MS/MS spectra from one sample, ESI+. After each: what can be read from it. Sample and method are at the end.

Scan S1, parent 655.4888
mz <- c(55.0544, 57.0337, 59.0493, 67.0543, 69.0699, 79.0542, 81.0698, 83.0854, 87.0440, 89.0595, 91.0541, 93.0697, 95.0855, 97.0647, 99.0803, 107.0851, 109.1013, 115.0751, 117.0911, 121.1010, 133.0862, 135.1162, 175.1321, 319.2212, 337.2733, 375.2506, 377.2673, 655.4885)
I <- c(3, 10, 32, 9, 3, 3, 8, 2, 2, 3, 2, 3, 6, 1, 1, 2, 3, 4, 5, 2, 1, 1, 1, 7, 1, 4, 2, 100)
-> Best ion formula, uncertain: C39H68NaO6+. Eluted at 3.7 min.
Peaks:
  655.4885 = precursor
  377.2673 = C23H37O4+
  375.2506 = C21H36NaO4+
  121.1010 = C9H13+
  117.0911 = C6H13O2+
  115.0751 = C6H11O2+
  109.1013 = C8H13+
  107.0851 = C8H11+
  95.0855 = C7H11+
  93.0697 = C7H9+
  91.0541 = C7H7+
  87.0440 = C4H7O2+
  83.0854 = C6H11+
  81.0698 = C6H9+
  79.0542 = C6H7+
  69.0699 = C5H9+
  67.0543 = C5H7+
  59.0493 = C3H7O+
  57.0337 = C3H5O+
  55.0544 = C4H7+

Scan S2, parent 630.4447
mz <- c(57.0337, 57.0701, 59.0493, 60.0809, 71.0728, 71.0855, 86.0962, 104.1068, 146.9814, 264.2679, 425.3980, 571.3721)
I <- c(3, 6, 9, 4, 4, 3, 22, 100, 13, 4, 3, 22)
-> Probably LPC 24:0, C32H66NO7P, as [M+Na]+. Estimated probability 0.78. Eluted at 3.8 min.
Peaks:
  571.3721 = C29H57NaO7P+ loss of C3H9N
  146.9814 = C2H5NaO4P+
  104.1068 = C5H14NO+
  86.0962 = C5H12N+
  60.0809 = C3H10N+
  59.0493 = C3H7O+
  57.0701 = C4H9+

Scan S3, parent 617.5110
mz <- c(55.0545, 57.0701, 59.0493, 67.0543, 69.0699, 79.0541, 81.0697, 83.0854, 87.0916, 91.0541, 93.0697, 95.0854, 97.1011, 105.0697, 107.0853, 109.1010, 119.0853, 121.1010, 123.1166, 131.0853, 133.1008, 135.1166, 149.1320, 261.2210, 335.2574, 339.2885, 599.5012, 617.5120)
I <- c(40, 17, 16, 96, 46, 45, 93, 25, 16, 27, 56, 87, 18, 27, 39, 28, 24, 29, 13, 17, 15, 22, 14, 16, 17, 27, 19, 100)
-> Best ion formula, uncertain: C39H69O5+. Eluted at 3.8 min.
Peaks:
  617.5120 = precursor
  599.5012 = C39H67O4+ loss of H2O
  339.2885 = C21H39O3+
  335.2574 = C21H35O3+
  261.2210 = C18H29O+
  149.1320 = C11H17+
  135.1166 = C10H15+
  133.1008 = C10H13+
  131.0853 = C10H11+
  123.1166 = C9H15+
  121.1010 = C9H13+
  119.0853 = C9H11+
  109.1010 = C8H13+
  107.0853 = C8H11+
  105.0697 = C8H9+
  97.1011 = C7H13+
  95.0854 = C7H11+
  93.0697 = C7H9+
  91.0541 = C7H7+
  83.0854 = C6H11+
  81.0697 = C6H9+
  79.0541 = C6H7+
  69.0699 = C5H9+
  67.0543 = C5H7+
  59.0493 = C3H7O+
  57.0701 = C4H9+
  55.0545 = C4H7+

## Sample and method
Organism: Mus musculus
Acquired on: Q Exactive
Time: 12 days
Method: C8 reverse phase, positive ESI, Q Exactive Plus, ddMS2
Stomach position: middle
Health: uninfected
Material: stomach tissue
Data set: Mice GIMap Stomach Positive
